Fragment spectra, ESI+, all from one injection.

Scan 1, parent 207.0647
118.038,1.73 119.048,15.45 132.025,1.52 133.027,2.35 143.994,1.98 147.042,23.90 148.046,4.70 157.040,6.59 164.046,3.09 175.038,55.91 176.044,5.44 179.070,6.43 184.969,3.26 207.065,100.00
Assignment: Tentatively Sinapic acid, COc1cc(C=CC(=O)O)cc(OC)c1O (C11H12O5, [M+H-H2O]+). A better scan would help confirm this. Eluted at 168 s.
Structure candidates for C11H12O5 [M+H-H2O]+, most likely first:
  Sinapic acid, COc1cc(C=CC(=O)O)cc(OC)c1O, p=0.61
  not listed, p=0.39

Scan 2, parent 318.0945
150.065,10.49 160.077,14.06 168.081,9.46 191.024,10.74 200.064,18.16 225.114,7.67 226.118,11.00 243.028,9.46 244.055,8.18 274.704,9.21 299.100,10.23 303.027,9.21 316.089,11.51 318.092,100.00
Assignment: Composition C14H17NNaO6+; not identified further. Another ion of the same compound would help confirm this. Eluted at 166 s.

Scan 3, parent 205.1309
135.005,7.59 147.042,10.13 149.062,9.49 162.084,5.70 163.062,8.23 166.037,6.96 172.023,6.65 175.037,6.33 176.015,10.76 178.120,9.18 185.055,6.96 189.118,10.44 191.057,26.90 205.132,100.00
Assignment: Composition C10H18N2NaO+; not identified further. A better scan would help confirm this. Eluted at 172 s.

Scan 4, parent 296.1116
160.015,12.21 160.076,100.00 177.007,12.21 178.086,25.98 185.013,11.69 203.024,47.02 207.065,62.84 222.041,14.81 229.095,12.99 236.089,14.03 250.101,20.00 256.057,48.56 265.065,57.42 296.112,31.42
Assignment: Peaks explained: 207.065 C11H11O4+, 160.076 C10H10NO+. Likely Metalaxyl-M-TP CGA108906, COCC(=O)N(c1c(C)cccc1C(=O)O)C(C)C(=O)O (C14H17NO6, [M+H]+). Eluted at 167 s.

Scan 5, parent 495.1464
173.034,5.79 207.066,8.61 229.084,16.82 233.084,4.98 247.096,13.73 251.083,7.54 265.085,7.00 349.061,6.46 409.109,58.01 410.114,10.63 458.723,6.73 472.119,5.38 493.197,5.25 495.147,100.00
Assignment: Tentatively COc1cc(C=CC(=O)OCC2OC(OC(C)(C)C(=O)O)C(O)C(O)C2O)cc(OC)c1O or a related isomer (C21H28O12, [M+Na]+). Likely class: Cinnamic acids and derivatives. A better scan would help confirm this. Eluted at 169 s.
Structure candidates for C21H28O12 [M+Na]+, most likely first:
  COc1cc(C=CC(=O)OCC2OC(OC(C)(C)C(=O)O)C(O)C(O)C2O)cc(OC)c1O, p=0.69
  not listed, p=0.31

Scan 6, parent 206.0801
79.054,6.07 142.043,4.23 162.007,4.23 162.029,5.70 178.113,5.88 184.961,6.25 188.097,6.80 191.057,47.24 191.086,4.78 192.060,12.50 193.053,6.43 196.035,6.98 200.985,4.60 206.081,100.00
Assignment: Composition C11H12NO3+; not identified further. A better scan would help confirm this. Eluted at 171 s.

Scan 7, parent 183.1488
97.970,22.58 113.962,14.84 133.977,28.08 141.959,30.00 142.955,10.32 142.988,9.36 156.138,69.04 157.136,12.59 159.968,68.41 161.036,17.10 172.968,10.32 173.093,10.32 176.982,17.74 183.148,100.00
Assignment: Composition C10H19N2O+; not identified further. A better scan would help confirm this. Much of the strong signal is not assigned to this ion. Eluted at 172 s.

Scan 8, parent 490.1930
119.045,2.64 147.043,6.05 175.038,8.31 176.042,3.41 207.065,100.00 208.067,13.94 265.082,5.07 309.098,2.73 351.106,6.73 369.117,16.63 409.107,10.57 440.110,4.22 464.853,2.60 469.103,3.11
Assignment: Tentatively COc1cc(C=CC(=O)OCC2OC(OC(C)(C)C(=O)O)C(O)C(O)C2O)cc(OC)c1O or a related isomer (C21H28O12, [M+NH4]+). Likely class: Cinnamic acids and derivatives. Eluted at 168 s.
Structure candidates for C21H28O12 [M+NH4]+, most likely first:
  COc1cc(C=CC(=O)OCC2OC(OC(C)(C)C(=O)O)C(O)C(O)C2O)cc(OC)c1O, p=0.43
  not listed, p=0.57

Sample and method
Sample origin: Citrus sinensis
Mass spectrometer: maXis 4G
Preparation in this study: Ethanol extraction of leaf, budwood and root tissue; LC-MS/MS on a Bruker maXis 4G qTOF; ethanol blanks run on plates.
Disease rating: 3
Setting: orchard grove
Material: Roots
Health: Non-Survivor
Genotype: rootstock 897 (Cleo x Flying Dragon Trifoliate)
Extract: ethanol
Strain: Ruby Red scion
Dataset: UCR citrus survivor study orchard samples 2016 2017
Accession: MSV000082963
